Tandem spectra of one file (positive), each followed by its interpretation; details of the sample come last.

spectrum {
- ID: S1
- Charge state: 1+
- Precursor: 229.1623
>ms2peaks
(229.1622 1000) <C13H25OS+ (precursor)>
(123.1174 71) <C9H15+ (C4H10OS lost)>
(109.1013 59) <C8H13+ (C5H12OS lost)>
(81.0701 52) <C6H9+ (C7H16OS lost)>
(83.0858 44) <C6H11+ (C7H14OS lost)>
(57.0705 39) <C4H9+ (C9H16OS lost)>
(84.9598 36)
(97.1015 34) <C7H13+ (C6H12OS lost)>
(95.0860 33) <C7H11+ (C6H14OS lost)>
(179.1780 33)
(89.9100 29)
}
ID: Likely formula C13H24OS ([M+H]+, ion C13H25OS+). (p = 0.76). It comes off at 0.1 min.

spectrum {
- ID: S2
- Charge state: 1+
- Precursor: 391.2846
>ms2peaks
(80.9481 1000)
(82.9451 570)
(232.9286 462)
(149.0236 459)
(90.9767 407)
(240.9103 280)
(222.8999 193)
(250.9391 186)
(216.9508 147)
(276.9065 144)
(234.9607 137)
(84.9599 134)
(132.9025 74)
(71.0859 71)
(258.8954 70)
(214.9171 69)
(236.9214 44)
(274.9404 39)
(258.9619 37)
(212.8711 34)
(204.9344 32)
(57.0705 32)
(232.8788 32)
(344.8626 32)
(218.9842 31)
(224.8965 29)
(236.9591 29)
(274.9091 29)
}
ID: Tentative composition C24H39O4+. Some main peaks are unassigned, so the spectrum may be mixed. It comes off at 0.2 min.

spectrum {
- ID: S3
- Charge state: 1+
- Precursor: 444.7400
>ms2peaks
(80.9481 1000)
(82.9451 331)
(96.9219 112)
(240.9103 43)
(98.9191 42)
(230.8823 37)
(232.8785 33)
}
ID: Reads as inorganic or metal-containing ion. (p = 0.65). It comes off at 0.3 min.

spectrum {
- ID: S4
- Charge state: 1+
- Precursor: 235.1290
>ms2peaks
(86.0602 1000) <C4H8NO+ (C5H11NO4 lost)>
(85.0398 751) <C3H5N2O+ (C6H14O4 lost)>
(87.0443 630) <C4H7O2+ (C5H12N2O3 lost)>
(84.9599 544)
(175.0969 540) <C8H15O4+ (CH4N2O lost)>
(89.0597 496) <C4H9O2+ (C5H10N2O3 lost)>
(230.8818 467)
(192.1231 441) <C8H18NO4+ (HNCO lost)>
(113.9639 390)
(207.0540 354)
(163.0283 166)
(212.8715 146)
(189.0426 115)
(131.9745 83)
(151.0967 70) <C6H15O4+ (C3H4N2O lost)>
(57.0704 66) <C4H9+ (C5H10N2O5 lost)>
(102.9705 66)
(202.8860 55)
(74.9313 53)
(58.0658 52) <C3H8N+ (C6H11NO5 lost)>
(184.8755 51)
(133.0864 47) <C6H13O3+ (C3H6N2O2 lost)>
(88.0221 44)
(217.1048 39)
(129.0547 39)
(194.9260 39)
(166.8650 37)
(173.0814 35)
}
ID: Tentative composition C9H19N2O5+. Another ion of the same compound would help confirm this. (p = 0.61). It comes off at 0.4 min.

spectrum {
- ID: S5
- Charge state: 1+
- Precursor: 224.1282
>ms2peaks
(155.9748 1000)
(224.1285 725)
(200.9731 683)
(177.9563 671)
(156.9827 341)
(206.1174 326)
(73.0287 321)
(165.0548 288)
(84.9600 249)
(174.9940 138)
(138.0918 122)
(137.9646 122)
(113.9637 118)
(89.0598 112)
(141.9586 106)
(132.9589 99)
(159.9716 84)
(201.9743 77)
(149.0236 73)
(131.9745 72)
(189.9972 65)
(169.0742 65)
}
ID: Tentative composition C12H18NO3+. This scan alone may not settle the call. Some main peaks are unassigned, so the spectrum may be mixed. It comes off at 0.5 min.

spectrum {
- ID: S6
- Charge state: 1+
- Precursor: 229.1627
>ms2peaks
(229.1624 1000) <C13H25OS+ (precursor)>
(83.0857 77) <C6H11+ (C7H14OS lost)>
(84.9599 75)
(95.0855 73) <C7H11+ (C6H14OS lost)>
(109.1012 72) <C8H13+ (C5H12OS lost)>
(81.0699 56) <C6H9+ (C7H16OS lost)>
(97.1014 49) <C7H13+ (C6H12OS lost)>
(123.1165 44) <C9H15+ (C4H10OS lost)>
(98.0027 41)
(162.0991 40)
(55.0549 36) <C4H7+ (C9H18OS lost)>
(74.9312 35)
(91.0717 35)
(57.0703 33) <C4H9+ (C9H16OS lost)>
(69.0704 33) <C5H9+ (C8H16OS lost)>
(57.0774 30)
}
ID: Likely formula C13H24OS ([M+H]+, ion C13H25OS+). (p = 0.81). It comes off at 1.3 min.

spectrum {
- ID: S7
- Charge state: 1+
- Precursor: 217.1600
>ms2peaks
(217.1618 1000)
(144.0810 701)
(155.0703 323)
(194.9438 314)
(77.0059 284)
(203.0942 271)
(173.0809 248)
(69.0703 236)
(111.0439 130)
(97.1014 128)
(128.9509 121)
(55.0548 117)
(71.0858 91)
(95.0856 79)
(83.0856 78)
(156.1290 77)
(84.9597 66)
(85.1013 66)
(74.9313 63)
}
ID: Low-mass fragments fit 97.1014 C7H13+, 95.0856 C7H11+, 85.1013 C6H13+, 83.0856 C6H11+, 71.0858 C5H11+, 69.0703 C5H9+, 55.0548 C4H7+. No confident formula. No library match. It comes off at 1.5 min.

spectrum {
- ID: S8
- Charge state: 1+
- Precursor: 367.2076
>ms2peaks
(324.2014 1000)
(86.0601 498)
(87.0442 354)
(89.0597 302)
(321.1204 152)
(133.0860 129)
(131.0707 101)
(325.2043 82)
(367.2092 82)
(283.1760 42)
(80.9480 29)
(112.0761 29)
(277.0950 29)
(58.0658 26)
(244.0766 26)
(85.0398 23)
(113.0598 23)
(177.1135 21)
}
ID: Mass differences fit HNCO to 324.2014. Candidate ion formulas, none certain: C15H31N2O8+ (77% of fragment height). Under C15H31N2O8+: peaks explained: 324.2014 C14H30NO7+, 283.1760 C12H27O7+, 133.0860 C6H13O3+, 131.0707 C6H11O3+, 89.0597 C4H9O2+, 87.0442 C4H7O2+, 86.0601 C4H8NO+. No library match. It comes off at 1.5 min.

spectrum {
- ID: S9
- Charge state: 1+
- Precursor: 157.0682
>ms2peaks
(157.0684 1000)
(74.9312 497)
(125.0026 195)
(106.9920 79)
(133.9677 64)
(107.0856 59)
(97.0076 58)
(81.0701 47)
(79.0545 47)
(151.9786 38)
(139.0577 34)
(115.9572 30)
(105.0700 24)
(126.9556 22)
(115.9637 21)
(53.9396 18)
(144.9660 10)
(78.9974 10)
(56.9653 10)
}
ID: Low-mass fragments fit 107.0856 C8H11+, 81.0701 C6H9+, 79.0545 C6H7+. No confident formula. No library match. It comes off at 1.7 min.

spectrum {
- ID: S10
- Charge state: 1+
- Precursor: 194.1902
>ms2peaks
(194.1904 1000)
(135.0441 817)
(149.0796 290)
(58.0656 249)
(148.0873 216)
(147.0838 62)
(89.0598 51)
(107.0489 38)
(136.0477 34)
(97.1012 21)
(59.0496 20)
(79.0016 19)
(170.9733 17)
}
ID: Tentative composition C13H24N+. It comes off at 1.8 min.

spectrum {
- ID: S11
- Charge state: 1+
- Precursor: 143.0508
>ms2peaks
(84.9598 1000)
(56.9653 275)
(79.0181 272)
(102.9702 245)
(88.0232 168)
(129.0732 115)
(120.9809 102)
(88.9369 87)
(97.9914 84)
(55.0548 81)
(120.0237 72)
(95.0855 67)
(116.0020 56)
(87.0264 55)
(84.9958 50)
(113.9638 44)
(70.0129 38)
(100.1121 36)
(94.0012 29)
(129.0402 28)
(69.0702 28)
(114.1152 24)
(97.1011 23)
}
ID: Low-mass fragments fit 95.0855 C7H11+. No confident formula. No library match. It comes off at 1.8 min.

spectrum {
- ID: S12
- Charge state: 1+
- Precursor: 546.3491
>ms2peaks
(546.3478 1000) <C24H52NO12+ (precursor)>
(70.0655 368) <C4H8N+>
(114.0915 365) <C6H12NO+>
(132.1021 250) <C6H14NO2+>
(220.1549 177) <C10H22NO4+>
(264.1811 103) <C12H26NO5+>
(88.0757 67) <C4H10NO+>
(89.0596 65) <C4H9O2+>
(352.2324 57) <C16H34NO7+ (C8H18O5 lost)>
(80.9482 55)
(538.0240 52)
(435.4277 49)
(151.0345 46)
(287.1733 43)
(181.8835 39)
(306.0046 39)
}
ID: Likely formula C24H51NO12 ([M+H]+, ion C24H52NO12+). This scan alone may not settle the call. (p = 0.70). It comes off at 1.8 min.
Ranked candidates for C24H51NO12 [M+H]+: OCCOCCOCCOCCOCCOCCNCCOCCOCCOCCOCCOCCO 0.10; OCCOCCOCCOCCNCCOCCOCCOCCOCCOCCOCCOCCO 0.05; OCCOCCOCCOCCOCCNCCOCCOCCOCCOCCOCCOCCO 0.03; none of these 0.82

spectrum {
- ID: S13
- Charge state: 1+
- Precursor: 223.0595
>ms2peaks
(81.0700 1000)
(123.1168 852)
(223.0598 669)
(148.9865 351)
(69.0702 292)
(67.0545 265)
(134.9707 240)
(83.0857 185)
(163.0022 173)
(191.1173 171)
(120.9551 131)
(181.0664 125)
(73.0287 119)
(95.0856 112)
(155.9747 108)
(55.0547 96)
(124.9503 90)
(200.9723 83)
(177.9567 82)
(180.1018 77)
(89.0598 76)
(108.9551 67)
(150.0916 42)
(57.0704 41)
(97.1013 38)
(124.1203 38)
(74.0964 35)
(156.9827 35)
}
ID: Composition C11H11O5+; not identified further. Possibly formed in the source. It comes off at 2.0 min.

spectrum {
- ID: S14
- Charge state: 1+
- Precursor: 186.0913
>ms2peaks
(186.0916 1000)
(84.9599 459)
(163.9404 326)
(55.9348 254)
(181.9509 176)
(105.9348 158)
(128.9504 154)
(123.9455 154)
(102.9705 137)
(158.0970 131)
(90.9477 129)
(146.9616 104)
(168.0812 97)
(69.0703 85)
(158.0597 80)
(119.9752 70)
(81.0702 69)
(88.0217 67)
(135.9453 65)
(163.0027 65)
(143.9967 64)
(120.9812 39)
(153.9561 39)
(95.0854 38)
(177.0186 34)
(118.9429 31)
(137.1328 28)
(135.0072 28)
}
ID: Composition C12H12NO+; not identified further. Another ion of the same compound would help confirm this. It comes off at 2.0 min.

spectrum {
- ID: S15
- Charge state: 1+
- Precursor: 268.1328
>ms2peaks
(250.1226 1000) <C17H16NO+ (H2O lost)>
(268.1333 627) <C17H18NO2+ (precursor)>
(253.1465 191)
(240.8608 109)
(235.1361 106)
(250.0866 105)
(251.1269 85)
(222.8499 71)
(222.0919 58) <C15H12NO+ (C2H6O lost)>
(228.0995 55)
(239.1299 27)
(186.8284 22)
(74.9312 21)
(245.0678 20)
}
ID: Tentative composition C17H18NO2+. Another ion of the same compound would help confirm this. (p = 0.61). It comes off at 2.2 min.

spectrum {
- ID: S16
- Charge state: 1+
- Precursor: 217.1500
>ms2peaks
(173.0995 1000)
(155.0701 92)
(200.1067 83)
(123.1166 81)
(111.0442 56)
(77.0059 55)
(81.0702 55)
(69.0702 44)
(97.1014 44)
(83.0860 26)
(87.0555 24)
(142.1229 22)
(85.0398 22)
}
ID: No confident formula. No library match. It comes off at 2.2 min.

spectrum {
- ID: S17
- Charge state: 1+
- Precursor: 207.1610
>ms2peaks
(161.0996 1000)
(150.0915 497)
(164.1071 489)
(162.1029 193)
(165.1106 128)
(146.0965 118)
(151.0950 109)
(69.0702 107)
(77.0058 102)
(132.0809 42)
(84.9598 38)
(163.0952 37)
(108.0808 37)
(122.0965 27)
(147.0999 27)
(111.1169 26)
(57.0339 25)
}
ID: Low-mass fragments fit 150.0915 C9H12NO+, 146.0965 C10H12N+. No confident formula. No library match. It comes off at 2.2 min.

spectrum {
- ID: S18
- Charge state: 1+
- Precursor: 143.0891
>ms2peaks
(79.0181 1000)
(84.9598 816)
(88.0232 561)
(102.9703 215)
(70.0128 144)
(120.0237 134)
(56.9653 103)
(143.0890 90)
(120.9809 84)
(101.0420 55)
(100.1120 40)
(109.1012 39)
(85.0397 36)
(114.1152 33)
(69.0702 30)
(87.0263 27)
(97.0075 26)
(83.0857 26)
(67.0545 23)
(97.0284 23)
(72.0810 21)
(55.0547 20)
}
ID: Tentative composition C8H15S+. Another ion of the same compound would help confirm this. Some main peaks are unassigned, so the spectrum may be mixed. It comes off at 2.3 min.

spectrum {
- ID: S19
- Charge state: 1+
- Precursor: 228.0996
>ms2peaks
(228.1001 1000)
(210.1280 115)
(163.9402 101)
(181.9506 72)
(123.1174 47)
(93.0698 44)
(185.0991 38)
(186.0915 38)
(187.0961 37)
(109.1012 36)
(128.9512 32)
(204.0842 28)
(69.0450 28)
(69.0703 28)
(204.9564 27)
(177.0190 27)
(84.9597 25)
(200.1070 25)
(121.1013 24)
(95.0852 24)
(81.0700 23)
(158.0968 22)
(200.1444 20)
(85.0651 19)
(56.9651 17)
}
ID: Composition C12H15NNaO2+; not identified further. Another ion of the same compound would help confirm this. It comes off at 2.4 min.

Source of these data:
Source given for the study: environmental samples
MS platform: Q Exactive
Preparation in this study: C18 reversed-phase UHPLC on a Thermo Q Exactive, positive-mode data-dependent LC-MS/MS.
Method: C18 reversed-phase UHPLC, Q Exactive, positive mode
Project: EMP 500 Metabolomics
